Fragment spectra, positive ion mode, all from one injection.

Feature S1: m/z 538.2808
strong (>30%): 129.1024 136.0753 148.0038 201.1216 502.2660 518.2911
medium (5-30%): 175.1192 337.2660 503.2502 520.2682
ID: Precursor loses H2O to 520.2682. The ion is C26H45NNaO7S+. This scan alone may not settle the call. RT = 376 s

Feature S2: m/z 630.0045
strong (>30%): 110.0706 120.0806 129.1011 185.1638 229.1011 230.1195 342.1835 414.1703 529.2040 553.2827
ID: No formula scored well. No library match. RT = 352 s

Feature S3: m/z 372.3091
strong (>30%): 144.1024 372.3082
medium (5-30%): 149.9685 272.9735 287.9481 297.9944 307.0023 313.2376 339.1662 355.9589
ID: Tentative composition C21H42NO4+. RT = 502 s

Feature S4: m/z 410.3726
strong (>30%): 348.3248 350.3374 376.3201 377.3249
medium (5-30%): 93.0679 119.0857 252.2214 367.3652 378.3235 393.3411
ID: Precursor loses HNCO to 367.3652. Low-mass fragments fit 119.0857 C9H11+. No formula scored well. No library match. RT = 496 s

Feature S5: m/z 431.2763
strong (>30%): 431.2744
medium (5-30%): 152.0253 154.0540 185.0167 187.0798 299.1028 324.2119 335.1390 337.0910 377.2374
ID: The ion is C24H40NaO5+. This scan alone may not settle the call. RT = 411 s

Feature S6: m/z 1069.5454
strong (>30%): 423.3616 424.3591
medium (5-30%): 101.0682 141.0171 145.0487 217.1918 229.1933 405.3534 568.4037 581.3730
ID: No formula scored well. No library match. RT = 438 s

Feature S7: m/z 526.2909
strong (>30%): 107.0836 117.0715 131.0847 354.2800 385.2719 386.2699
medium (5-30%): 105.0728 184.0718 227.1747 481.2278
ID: Precursor loses C2H8NO4P to 385.2719. Tentative composition C27H45NO7P+. RT = 511 s

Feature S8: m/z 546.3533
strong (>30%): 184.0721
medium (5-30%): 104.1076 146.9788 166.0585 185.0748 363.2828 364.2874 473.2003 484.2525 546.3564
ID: C28H53NO7P+; most likely C28H52NO7P as [M+H]+. No structure assigned. Class: Glycerophospholipids. RT = 526 s

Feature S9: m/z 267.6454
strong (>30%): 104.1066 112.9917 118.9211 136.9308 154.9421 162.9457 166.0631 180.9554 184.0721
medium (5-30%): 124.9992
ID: Likely inorganic or metal-containing ion. This scan alone may not settle the call. RT = 520 s

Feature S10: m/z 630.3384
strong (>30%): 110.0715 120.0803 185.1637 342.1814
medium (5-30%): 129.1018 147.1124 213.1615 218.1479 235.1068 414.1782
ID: No formula scored well. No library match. RT = 354 s

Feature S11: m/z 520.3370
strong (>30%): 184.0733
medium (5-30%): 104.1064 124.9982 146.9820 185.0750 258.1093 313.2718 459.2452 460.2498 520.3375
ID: A weak lead: LPC 18:2, C26H50NO7P, [M+H]+. RT = 518 s

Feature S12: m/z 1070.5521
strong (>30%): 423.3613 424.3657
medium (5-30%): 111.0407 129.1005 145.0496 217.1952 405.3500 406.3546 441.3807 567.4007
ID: No formula scored well. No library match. RT = 441 s

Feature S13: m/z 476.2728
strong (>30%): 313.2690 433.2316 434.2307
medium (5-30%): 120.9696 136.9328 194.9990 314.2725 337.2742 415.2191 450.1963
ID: Probably LPE 16:0, C21H44NO7P, as [M+Na]+. RT = 519 s

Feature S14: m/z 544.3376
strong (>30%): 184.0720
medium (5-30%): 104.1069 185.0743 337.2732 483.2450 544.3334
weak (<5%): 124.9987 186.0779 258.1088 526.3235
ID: Probably LPC 20:4, C28H50NO7P, as [M+H]+. RT = 514 s

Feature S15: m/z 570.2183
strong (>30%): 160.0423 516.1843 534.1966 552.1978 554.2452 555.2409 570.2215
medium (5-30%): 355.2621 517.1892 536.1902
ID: Precursor loses 2 H2O to 534.1966, 3 H2O to 516.1843. No formula scored well. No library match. RT = 350 s

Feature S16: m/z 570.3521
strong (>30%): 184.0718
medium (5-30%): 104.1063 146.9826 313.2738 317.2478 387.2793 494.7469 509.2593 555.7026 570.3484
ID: Probably LPC 22:5, C30H52NO7P, as [M+H]+. RT = 525 s

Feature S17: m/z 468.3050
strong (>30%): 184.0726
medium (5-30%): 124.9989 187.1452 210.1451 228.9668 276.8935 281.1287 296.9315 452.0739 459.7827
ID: Tentative composition C22H47NO7P+. Class: Glycerophospholipids. RT = 467 s

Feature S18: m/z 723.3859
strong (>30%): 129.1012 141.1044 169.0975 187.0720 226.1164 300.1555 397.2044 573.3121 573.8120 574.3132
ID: Tentative composition C41H51N6O6+. RT = 362 s

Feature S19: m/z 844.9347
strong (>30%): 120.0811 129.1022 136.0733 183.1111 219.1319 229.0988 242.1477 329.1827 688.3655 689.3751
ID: No formula scored well. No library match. RT = 375 s

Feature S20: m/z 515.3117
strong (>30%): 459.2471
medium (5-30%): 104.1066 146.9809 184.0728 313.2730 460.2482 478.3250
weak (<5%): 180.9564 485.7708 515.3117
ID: Precursor loses C4H8 to 459.2471. Low-mass fragments fit 104.1066 C5H14NO+. Often a marker: 104.1066 (choline); isomers are possible. No formula scored well. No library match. RT = 523 s

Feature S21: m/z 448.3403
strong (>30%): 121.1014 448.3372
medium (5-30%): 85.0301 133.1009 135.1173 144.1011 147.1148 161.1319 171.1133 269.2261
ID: The ion is C27H46NO4+. RT = 540 s

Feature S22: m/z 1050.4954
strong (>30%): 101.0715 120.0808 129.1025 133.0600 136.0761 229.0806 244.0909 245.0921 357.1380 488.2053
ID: Low-mass fragments fit 136.0761 C8H10NO+, 101.0715 C4H9N2O+. Often a marker: 136.0761 (tyrosine immonium); isomers are possible. No formula scored well. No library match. RT = 421 s

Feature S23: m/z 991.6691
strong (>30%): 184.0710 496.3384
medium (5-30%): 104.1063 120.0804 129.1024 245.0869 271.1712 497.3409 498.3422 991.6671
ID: The ion is C48H101N2O14P2+. This scan alone may not settle the call. RT = 524 s

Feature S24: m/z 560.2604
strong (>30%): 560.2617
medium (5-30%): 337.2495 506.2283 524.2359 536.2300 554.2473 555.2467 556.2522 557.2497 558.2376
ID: Precursor loses 2 H2O to 524.2359, 3 H2O to 506.2283. No formula scored well. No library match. RT = 349 s

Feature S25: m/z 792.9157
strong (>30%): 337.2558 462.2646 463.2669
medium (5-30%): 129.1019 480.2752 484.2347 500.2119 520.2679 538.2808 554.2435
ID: No formula scored well. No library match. RT = 348 s

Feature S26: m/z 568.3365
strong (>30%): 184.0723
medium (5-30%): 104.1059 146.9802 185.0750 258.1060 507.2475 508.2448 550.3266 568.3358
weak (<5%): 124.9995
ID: Probably LPC 22:6, C30H50NO7P, as [M+H]+. RT = 513 s

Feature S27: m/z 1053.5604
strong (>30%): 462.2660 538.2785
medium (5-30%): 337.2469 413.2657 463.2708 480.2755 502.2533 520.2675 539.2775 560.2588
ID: The ion is C52H90N2NaO14S2+. Much of the strong signal is not assigned to this ion. RT = 348 s

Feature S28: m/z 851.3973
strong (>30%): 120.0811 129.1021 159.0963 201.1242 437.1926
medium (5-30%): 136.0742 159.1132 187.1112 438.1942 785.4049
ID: No formula scored well. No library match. RT = 469 s

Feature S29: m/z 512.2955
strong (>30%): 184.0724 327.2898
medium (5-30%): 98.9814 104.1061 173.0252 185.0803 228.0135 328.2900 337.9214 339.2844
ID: Tentative composition C23H47NO9P+. This scan alone may not settle the call. RT = 540 s

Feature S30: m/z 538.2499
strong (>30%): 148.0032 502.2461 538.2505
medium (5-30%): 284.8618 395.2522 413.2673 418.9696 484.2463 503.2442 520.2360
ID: Precursor loses H2O to 520.2360. No formula scored well. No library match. RT = 393 s

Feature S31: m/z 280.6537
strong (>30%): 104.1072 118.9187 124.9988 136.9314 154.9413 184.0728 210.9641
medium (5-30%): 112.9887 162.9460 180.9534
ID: Likely inorganic or metal-containing ion. RT = 536 s

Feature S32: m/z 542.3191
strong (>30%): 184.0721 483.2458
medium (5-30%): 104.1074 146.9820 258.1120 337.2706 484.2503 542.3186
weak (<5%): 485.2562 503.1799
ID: Precursor loses C3H9N to 483.2458. Tentative composition C26H50NNaO7P+. Class: Glycerophospholipids. RT = 510 s

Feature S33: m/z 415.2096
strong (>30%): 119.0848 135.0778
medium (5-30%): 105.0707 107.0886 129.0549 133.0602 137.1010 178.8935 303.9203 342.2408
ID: Tentatively Dimethyldibenzylidene sorbitol, Cc1ccc(C2OC3COC(c4ccc(C)c(C)c4)OC3C(C(O)CO)O2)cc1C or a related isomer (C24H30O6, [M+H]+). Much of the strong signal is not assigned to this ion. RT = 468 s

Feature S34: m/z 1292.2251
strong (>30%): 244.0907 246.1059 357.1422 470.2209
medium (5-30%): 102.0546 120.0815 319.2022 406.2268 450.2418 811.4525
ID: Low-mass fragments fit 102.0546 C4H8NO2+. No formula scored well. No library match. RT = 425 s

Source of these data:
Organism or sample type: Mus musculus
Instrument: maXis
Preparation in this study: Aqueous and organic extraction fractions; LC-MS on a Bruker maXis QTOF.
Extract: aqueous
Title: Mouse dataset
Repository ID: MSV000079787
